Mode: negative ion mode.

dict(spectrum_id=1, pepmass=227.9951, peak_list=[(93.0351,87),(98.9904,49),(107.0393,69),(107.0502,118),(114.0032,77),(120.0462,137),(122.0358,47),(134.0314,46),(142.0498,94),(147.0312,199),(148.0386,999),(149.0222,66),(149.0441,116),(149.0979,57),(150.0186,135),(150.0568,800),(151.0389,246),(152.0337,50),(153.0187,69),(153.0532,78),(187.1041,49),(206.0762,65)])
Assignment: Ion formula probably C8H6NO5S-. A better scan would help confirm this. Much of the strong signal is not assigned to this ion. tR 1.9 min. CE 15.

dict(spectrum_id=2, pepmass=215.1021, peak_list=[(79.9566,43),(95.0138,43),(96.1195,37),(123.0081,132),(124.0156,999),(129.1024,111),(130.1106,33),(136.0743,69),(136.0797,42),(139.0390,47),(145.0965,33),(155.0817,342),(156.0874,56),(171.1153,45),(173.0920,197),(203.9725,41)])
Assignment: Ion formula probably C9H15N2O4-. A better scan would help confirm this. tR 1.8 min. CE 15.
Fragment ions: 173.0920 C7H13N2O3- loss of C2H2O | 171.1153 C8H15N2O2- loss of CO2 | 155.0817 C7H11N2O2- loss of C2H4O2 | 139.0390 C7H7O3- loss of C2H8N2O | 129.1024 C6H13N2O- loss of C3H2O3 | 95.0138 C5H3O2-

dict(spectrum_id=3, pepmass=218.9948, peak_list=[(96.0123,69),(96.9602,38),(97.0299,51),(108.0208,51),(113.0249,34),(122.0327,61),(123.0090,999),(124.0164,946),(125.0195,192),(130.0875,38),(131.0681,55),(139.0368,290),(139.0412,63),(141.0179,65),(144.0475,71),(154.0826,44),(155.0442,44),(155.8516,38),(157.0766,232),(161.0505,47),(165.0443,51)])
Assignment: C7H7O6S-; most likely C7H8O6S as [M-H]-. No structure assigned. Likely class: Organic sulfuric acids and derivatives. A better scan would help confirm this. tR 1.5 min. CE 15.
Fragment ions: 139.0412 C7H7O3- loss of SO3 | 97.0299 C5H5O2-

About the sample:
Mass spectrometer: Waters SYNAPT G2-S
